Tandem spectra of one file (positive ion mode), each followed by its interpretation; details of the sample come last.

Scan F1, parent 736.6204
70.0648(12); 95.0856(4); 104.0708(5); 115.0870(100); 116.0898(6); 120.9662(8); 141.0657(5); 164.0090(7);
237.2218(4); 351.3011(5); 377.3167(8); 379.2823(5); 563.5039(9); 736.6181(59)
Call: Small ions: 141.0657 C6H9N2O2+, 115.0870 C5H11N2O+, 70.0648 C4H8N+. Formula candidates: C43H82N3O6+ (score 0.15, explains 90%). tR 16.0 min.

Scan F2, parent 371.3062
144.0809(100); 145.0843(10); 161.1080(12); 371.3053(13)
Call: [M+H]+ of C24H38N2O; probably tryptamine-C14:0, CCCCCCCCCCCCCC(=O)NCCc1c[nH]c2ccccc12 or a near isomer. Likely class: Indoles and derivatives. (p = 0.87). tR 16.1 min.
Assigned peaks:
m/z 144.0809 C10H10N+
m/z 161.1080 C10H13N2+
m/z 371.3053 precursor
Candidates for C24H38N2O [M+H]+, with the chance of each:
tryptamine-C14:0, CCCCCCCCCCCCCC(=O)NCCc1c[nH]c2ccccc12 0.47
none of these 0.53

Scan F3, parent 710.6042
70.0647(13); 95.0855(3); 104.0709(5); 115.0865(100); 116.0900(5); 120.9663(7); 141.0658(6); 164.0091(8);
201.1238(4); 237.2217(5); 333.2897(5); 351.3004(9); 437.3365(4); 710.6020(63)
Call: C41H80N3O6+; most likely C41H79N3O6 as [M+H]+. No structure assigned. (p = 0.89). tR 16.4 min.
Assigned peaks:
m/z 70.0647 C4H8N+
m/z 104.0709 C4H10NO2+
m/z 115.0865 C5H11N2O+
m/z 141.0658 C6H9N2O2+
m/z 237.2217 C16H29O+
m/z 333.2897 C21H37N2O+
m/z 351.3004 C21H39N2O2+
m/z 437.3365 C25H45N2O4+
m/z 710.6020 precursor
Candidates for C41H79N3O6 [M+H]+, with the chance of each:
CCCCCCCCCCCCCCCC(=O)OC(CCCCCCCCCCCCC)CC(=O)NC(CCCN)C(=O)NCCCC(=O)O (in silico) 0.11
none of these 0.89

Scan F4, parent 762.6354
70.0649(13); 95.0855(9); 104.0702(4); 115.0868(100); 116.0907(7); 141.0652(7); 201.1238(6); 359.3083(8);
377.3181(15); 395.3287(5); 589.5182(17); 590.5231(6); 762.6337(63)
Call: Small ions: 115.0868 C5H11N2O+, 95.0855 C7H11+, 70.0649 C4H8N+. tR 16.6 min.

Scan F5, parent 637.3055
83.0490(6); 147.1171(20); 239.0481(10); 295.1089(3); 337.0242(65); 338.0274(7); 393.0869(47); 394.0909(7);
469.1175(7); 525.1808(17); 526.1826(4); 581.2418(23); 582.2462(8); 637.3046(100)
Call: C33H51O8P2+; most likely C33H50O8P2 as [M+H]+. No structure assigned. Likely class: Organic phosphoric acids and derivatives. (p = 0.80). tR 16.6 min.
Assigned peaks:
m/z 83.0490 C5H7O+
m/z 147.1171 C11H15+
m/z 393.0869 C15H23O8P2+
m/z 469.1175 C21H27O8P2+
m/z 525.1808 C25H35O8P2+
m/z 581.2418 C29H43O8P2+
m/z 637.3046 precursor
Candidates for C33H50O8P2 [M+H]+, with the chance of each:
CC(C)(C)c1ccc(OP2(=O)OCC3(CO2)COP(=O)(Oc2ccc(C(C)(C)C)cc2C(C)(C)C)OC3)c(C(C)(C)C)c1 0.48
none of these 0.52

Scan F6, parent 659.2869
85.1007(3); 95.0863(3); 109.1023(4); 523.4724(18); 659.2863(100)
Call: Best ion formula, uncertain: C33H50NaO8P2+. This ion alone may not settle the call. tR 16.7 min.

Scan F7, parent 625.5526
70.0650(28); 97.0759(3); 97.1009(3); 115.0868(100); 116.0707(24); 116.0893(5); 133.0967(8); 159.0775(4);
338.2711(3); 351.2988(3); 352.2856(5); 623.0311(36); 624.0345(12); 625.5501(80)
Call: C37H73N2O5+; most likely C37H72N2O5 as [M+H]+. No structure assigned. Likely class: Carboxylic acids and derivatives. (p = 1.00). tR 16.8 min.
Assigned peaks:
m/z 70.0650 C4H8N+
m/z 115.0868 C5H11N2O+
m/z 116.0707 C5H10NO2+
m/z 133.0967 C5H13N2O2+
m/z 159.0775 C6H11N2O3+
m/z 352.2856 C21H38NO3+
m/z 625.5501 precursor
Candidates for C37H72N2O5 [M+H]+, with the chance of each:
CCCCCCCCCCCCCCCC(=O)OC(CCCCCCCCCCCCC)CC(=O)NC(CCCN)C(=O)O 0.20
CCCCCCCCCCCCCCCC(=O)OC(CCCCCCCC)CCCCCCC(=O)NC(CCCN)C(=O)O 0.05
none of these 0.75

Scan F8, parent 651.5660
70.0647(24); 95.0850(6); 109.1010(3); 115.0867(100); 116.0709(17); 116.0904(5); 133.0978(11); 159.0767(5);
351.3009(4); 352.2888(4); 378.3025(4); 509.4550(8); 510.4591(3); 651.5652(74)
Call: Tentatively CCCCCCCCC=CCCCCCCCCCCCC(=O)OC(CCCCC)CCCCCC(=O)NC(CCCN)C(=O)O or a related isomer (C39H74N2O5, [M+H]+). (p = 0.52). tR 16.8 min.
Assigned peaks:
m/z 70.0647 C4H8N+
m/z 95.0850 C7H11+
m/z 115.0867 C5H11N2O+
m/z 116.0709 C5H10NO2+
m/z 133.0978 C5H13N2O2+
m/z 159.0767 C6H11N2O3+
m/z 351.3009 C21H39N2O2+
m/z 378.3025 C23H40NO3+
m/z 509.4550 C32H61O4+
m/z 651.5652 precursor

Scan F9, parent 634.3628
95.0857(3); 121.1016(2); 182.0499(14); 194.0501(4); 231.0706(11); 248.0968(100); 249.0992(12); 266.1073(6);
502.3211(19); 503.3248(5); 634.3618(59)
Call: Best ion formula, uncertain: C32H52N5O6S+. (p = 0.63). tR 16.8 min.
Assigned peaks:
m/z 182.0499 C6H8N5S+
m/z 194.0501 C7H8N5S+
m/z 231.0706 C11H11N4S+
m/z 502.3211 C27H44N5O2S+
m/z 634.3618 precursor

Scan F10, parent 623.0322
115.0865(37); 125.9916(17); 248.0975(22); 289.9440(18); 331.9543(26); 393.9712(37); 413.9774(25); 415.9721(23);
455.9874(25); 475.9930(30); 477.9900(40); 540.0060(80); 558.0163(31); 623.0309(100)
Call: Small ions: 115.0865 C5H11N2O+. tR 17.1 min.

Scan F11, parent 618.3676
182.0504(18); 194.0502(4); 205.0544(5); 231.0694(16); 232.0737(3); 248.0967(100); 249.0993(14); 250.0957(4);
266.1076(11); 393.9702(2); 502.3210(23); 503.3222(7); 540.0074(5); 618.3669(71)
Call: Best ion formula, uncertain: C32H52N5O5S+. Likely class: Purine nucleosides. (p = 0.70). tR 17.2 min.
Assigned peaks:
m/z 182.0504 C6H8N5S+
m/z 194.0502 C7H8N5S+
m/z 618.3669 precursor

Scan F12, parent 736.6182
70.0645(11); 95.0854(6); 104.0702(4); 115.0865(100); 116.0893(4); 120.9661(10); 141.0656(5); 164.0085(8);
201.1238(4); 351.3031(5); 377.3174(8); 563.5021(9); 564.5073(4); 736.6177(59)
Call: Small ions: 115.0865 C5H11N2O+, 95.0854 C7H11+, 70.0645 C4H8N+. Formula candidates: C43H82N3O6+ (score 0.34, explains 90%). tR 17.2 min.

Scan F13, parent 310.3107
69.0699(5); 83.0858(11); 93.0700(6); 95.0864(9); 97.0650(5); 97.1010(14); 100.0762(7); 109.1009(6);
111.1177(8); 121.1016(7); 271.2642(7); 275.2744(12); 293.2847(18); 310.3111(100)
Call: Likely the lipid FA 20:1 amide (C20H39NO, [M+H]+). (p = 0.87). tR 17.4 min.
Assigned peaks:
m/z 69.0699 C5H9+
m/z 83.0858 C6H11+
m/z 93.0700 C7H9+
m/z 95.0864 C7H11+
m/z 97.0650 C6H9O+
m/z 97.1010 C7H13+
m/z 100.0762 C5H10NO+
m/z 109.1009 C8H13+
m/z 111.1177 C8H15+
m/z 121.1016 C9H13+
m/z 275.2744 C20H35+
m/z 293.2847 C20H37O+
m/z 310.3111 precursor

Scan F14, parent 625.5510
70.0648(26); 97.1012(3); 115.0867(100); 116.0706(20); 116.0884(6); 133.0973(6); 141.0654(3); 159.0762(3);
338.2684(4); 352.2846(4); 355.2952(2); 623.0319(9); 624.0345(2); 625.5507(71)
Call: C37H73N2O5+; most likely C37H72N2O5 as [M+H]+. No structure assigned. (p = 0.98). tR 17.5 min.
Assigned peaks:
m/z 70.0648 C4H8N+
m/z 115.0867 C5H11N2O+
m/z 116.0706 C5H10NO2+
m/z 133.0973 C5H13N2O2+
m/z 352.2846 C21H38NO3+
m/z 625.5507 precursor
Candidates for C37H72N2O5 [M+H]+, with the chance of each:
CCCCCCCCCCCCCCCC(=O)OC(CCCCCCCCCCCCC)CC(=O)NC(CCCN)C(=O)O 0.20
CCCCCCCCCCCCCCCC(=O)OC(CCCCCCCC)CCCCCCC(=O)NC(CCCN)C(=O)O 0.05
none of these 0.75

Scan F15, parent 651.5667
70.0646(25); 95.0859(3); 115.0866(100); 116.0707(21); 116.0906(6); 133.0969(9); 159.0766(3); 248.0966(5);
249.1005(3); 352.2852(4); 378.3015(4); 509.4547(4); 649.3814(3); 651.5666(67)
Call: Tentatively CCCCCCCCC=CCCCCCCCCCCCC(=O)OC(CCCCC)CCCCCC(=O)NC(CCCN)C(=O)O or a related isomer (C39H74N2O5, [M+H]+). Likely class: Carboxylic acids and derivatives. (p = 0.52). tR 17.5 min.
Assigned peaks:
m/z 70.0646 C4H8N+
m/z 115.0866 C5H11N2O+
m/z 116.0707 C5H10NO2+
m/z 133.0969 C5H13N2O2+
m/z 651.5666 precursor

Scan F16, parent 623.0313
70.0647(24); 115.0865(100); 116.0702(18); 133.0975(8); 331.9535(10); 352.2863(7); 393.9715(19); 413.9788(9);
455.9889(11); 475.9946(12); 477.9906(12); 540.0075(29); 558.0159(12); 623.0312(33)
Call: Small ions: 116.0702 C5H10NO2+, 115.0865 C5H11N2O+, 70.0647 C4H8N+. Possible markers: 70.0647 (proline immonium). tR 17.5 min.

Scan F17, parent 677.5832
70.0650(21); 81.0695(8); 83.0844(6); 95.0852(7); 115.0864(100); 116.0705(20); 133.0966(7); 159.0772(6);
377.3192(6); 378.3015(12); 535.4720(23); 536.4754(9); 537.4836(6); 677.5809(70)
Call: Tentatively CCCCCC=CCC=CCCCCCCCCCC(=O)OC(CCCCCCCC)CCCCCCC(=O)NC(CCCN)C(=O)O or a related isomer (C41H76N2O5, [M+H]+). (p = 0.52). tR 17.8 min.
Assigned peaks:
m/z 70.0650 C4H8N+
m/z 81.0695 C6H9+
m/z 83.0844 C6H11+
m/z 95.0852 C7H11+
m/z 115.0864 C5H11N2O+
m/z 116.0705 C5H10NO2+
m/z 133.0966 C5H13N2O2+
m/z 159.0772 C6H11N2O3+
m/z 377.3192 C23H41N2O2+
m/z 378.3015 C23H40NO3+
m/z 535.4720 C34H63O4+
m/z 677.5809 precursor
Candidates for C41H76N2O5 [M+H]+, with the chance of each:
CCCCCCCCC=CCCCCCCCC(=O)OC(C=CCCCCCCCC)CCCCCCC(=O)NC(CCCN)C(=O)O 0.18
CCCCCC=CCC=CCCCCCCCC(=O)OC(CCCCCCCCC)CCCCCCCC(=O)NC(CCCN)C(=O)O 0.06
CCCCCC=CCC=CCCCCCCCCCC(=O)OC(CCCCCCCC)CCCCCCC(=O)NC(CCCN)C(=O)O 0.04
CCCCCCC=CCC=CCCCCCCCC(=O)OC(CCCCCCCC)CCCCCCCC(=O)NC(CCCN)C(=O)O 0.04
CCCCCCC=CCC=CCCCCCCCCCC(=O)OC(CCCCCCC)CCCCCCC(=O)NC(CCCN)C(=O)O 0.04
none of these 0.64

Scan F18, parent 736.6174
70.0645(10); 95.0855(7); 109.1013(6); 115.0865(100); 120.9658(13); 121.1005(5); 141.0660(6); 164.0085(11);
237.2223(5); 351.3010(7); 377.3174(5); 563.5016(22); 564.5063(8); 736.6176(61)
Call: Small ions: 115.0865 C5H11N2O+, 109.1013 C8H13+, 95.0855 C7H11+, 70.0645 C4H8N+. tR 17.9 min.

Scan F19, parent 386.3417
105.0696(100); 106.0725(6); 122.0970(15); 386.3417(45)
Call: Tentatively the lipid FA 18:1 amide of phenethylamine (C26H43NO, [M+H]+). (p = 0.66). tR 18.3 min.
Assigned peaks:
m/z 105.0696 C8H9+
m/z 122.0970 C8H12N+
m/z 386.3417 precursor

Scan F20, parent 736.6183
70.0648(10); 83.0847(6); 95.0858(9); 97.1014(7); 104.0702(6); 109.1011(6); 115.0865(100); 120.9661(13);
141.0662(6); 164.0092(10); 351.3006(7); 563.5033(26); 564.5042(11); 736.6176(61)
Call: Small ions: 115.0865 C5H11N2O+, 109.1011 C8H13+, 104.0702 C4H10NO2+, 97.1014 C7H13+, 95.0858 C7H11+, 83.0847 C6H11+, 70.0648 C4H8N+. tR 18.3 min.

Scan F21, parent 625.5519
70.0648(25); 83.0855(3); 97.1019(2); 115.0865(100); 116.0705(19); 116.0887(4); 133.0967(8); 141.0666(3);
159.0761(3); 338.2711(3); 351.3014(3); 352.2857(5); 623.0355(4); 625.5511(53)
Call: C37H73N2O5+; most likely C37H72N2O5 as [M+H]+. No structure assigned. (p = 0.98). tR 18.5 min.
Assigned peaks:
m/z 70.0648 C4H8N+
m/z 115.0865 C5H11N2O+
m/z 116.0705 C5H10NO2+
m/z 133.0967 C5H13N2O2+
m/z 352.2857 C21H38NO3+
m/z 625.5511 precursor
Candidates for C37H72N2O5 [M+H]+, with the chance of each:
CCCCCCCCCCCCCCCC(=O)OC(CCCCCCCCCCCCC)CC(=O)NC(CCCN)C(=O)O 0.20
CCCCCCCCCCCCCCCC(=O)OC(CCCCCCCC)CCCCCCC(=O)NC(CCCN)C(=O)O 0.05
none of these 0.75

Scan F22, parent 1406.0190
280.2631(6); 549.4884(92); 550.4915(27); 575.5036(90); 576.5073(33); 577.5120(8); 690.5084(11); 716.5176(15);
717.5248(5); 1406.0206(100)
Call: The ion is C74H148N2NaO16P2+. This ion alone may not settle the call. Some main peaks are unassigned, so the spectrum may be mixed. tR 18.5 min.

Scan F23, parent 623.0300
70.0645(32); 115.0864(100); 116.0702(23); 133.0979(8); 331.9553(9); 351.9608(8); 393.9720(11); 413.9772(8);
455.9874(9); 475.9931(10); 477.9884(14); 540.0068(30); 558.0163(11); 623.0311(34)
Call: Small ions: 116.0702 C5H10NO2+, 115.0864 C5H11N2O+, 70.0645 C4H8N+. Possible markers: 70.0645 (proline immonium). tR 18.6 min.

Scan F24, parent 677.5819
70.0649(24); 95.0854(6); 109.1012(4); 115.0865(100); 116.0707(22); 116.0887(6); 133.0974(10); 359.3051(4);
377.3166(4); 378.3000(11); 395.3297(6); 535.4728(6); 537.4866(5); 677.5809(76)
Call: Tentatively CCCCCC=CCC=CCCCCCCCCCC(=O)OC(CCCCCCCC)CCCCCCC(=O)NC(CCCN)C(=O)O or a related isomer (C41H76N2O5, [M+H]+). (p = 0.52). tR 18.6 min.
Assigned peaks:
m/z 70.0649 C4H8N+
m/z 95.0854 C7H11+
m/z 109.1012 C8H13+
m/z 115.0865 C5H11N2O+
m/z 116.0707 C5H10NO2+
m/z 133.0974 C5H13N2O2+
m/z 377.3166 C23H41N2O2+
m/z 378.3000 C23H40NO3+
m/z 395.3297 C23H43N2O3+
m/z 535.4728 C34H63O4+
m/z 537.4866 C34H65O4+
m/z 677.5809 precursor
Candidates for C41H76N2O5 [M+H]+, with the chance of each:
CCCCCCCCC=CCCCCCCCC(=O)OC(C=CCCCCCCCC)CCCCCCC(=O)NC(CCCN)C(=O)O 0.18
CCCCCC=CCC=CCCCCCCCC(=O)OC(CCCCCCCCC)CCCCCCCC(=O)NC(CCCN)C(=O)O 0.06
CCCCCC=CCC=CCCCCCCCCCC(=O)OC(CCCCCCCC)CCCCCCC(=O)NC(CCCN)C(=O)O 0.04
CCCCCCC=CCC=CCCCCCCCC(=O)OC(CCCCCCCC)CCCCCCCC(=O)NC(CCCN)C(=O)O 0.04
CCCCCCC=CCC=CCCCCCCCCCC(=O)OC(CCCCCCC)CCCCCCC(=O)NC(CCCN)C(=O)O 0.04
none of these 0.64

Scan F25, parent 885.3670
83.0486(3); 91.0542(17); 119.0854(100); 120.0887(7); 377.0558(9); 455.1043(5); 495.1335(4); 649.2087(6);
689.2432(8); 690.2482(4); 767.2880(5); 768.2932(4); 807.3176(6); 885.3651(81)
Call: Small ions: 119.0854 C9H11+, 91.0542 C7H7+. Possible markers: 91.0542 (benzyl or tropylium). tR 18.8 min.

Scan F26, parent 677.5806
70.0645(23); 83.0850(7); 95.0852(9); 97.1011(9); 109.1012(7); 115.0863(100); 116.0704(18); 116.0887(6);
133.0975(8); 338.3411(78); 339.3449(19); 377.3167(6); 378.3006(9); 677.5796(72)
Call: C41H77N2O5+; most likely C41H76N2O5 as [M+H]+. No structure assigned. (p = 0.77). tR 19.1 min.
Assigned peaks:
m/z 70.0645 C4H8N+
m/z 83.0850 C6H11+
m/z 95.0852 C7H11+
m/z 97.1011 C7H13+
m/z 109.1012 C8H13+
m/z 115.0863 C5H11N2O+
m/z 116.0704 C5H10NO2+
m/z 133.0975 C5H13N2O2+
m/z 338.3411 C22H44NO+
m/z 377.3167 C23H41N2O2+
m/z 378.3006 C23H40NO3+
m/z 677.5796 precursor
Candidates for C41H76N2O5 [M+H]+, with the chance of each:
CCCCCCCCC=CCCCCCCCC(=O)OC(C=CCCCCCCCC)CCCCCCC(=O)NC(CCCN)C(=O)O 0.27
CCCCCCC=CCC=CCCCCCCCCCC(=O)OC(CCCCCCC)CCCCCCC(=O)NC(CCCN)C(=O)O 0.03
none of these 0.70

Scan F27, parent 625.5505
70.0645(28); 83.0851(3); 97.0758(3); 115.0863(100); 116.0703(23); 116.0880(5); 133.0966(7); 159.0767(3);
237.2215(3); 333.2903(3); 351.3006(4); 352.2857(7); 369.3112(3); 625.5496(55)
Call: C37H73N2O5+; most likely C37H72N2O5 as [M+H]+. No structure assigned. Likely class: Carboxylic acids and derivatives. (p = 0.97). tR 19.2 min.
Assigned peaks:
m/z 70.0645 C4H8N+
m/z 115.0863 C5H11N2O+
m/z 116.0703 C5H10NO2+
m/z 133.0966 C5H13N2O2+
m/z 352.2857 C21H38NO3+
m/z 625.5496 precursor
Candidates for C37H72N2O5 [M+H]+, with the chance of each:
CCCCCCCCCCCCCCCC(=O)OC(CCCCCCCCCCCCC)CC(=O)NC(CCCN)C(=O)O 0.20
CCCCCCCCCCCCCCCC(=O)OC(CCCCCCCC)CCCCCCC(=O)NC(CCCN)C(=O)O 0.05
none of these 0.75

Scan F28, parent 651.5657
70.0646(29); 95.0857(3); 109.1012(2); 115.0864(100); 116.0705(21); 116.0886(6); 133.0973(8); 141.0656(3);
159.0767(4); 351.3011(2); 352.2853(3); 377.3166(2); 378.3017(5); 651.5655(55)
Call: Tentatively CCCCCCCCC=CCCCCCCCCCCCC(=O)OC(CCCCC)CCCCCC(=O)NC(CCCN)C(=O)O or a related isomer (C39H74N2O5, [M+H]+). Likely class: Carboxylic acids and derivatives. (p = 0.52). tR 19.3 min.
Assigned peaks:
m/z 70.0646 C4H8N+
m/z 115.0864 C5H11N2O+
m/z 116.0705 C5H10NO2+
m/z 133.0973 C5H13N2O2+
m/z 378.3017 C23H40NO3+
m/z 651.5655 precursor

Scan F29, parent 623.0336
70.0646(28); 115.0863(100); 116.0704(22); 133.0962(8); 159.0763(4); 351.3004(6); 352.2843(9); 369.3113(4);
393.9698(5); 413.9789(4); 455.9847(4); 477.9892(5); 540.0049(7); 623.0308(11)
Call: Small ions: 133.0962 C5H13N2O2+, 116.0704 C5H10NO2+, 115.0863 C5H11N2O+, 70.0646 C4H8N+. Possible markers: 70.0646 (proline immonium). tR 19.4 min.

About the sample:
Organism or sample type: Vibrio coralliilyticus
Mass spectrometer: impact II
Study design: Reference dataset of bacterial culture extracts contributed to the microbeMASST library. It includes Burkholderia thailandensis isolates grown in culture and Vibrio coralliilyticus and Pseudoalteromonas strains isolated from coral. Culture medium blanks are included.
Run details: material: bacterial culture from coral isolate; extract: fresh (wet) material
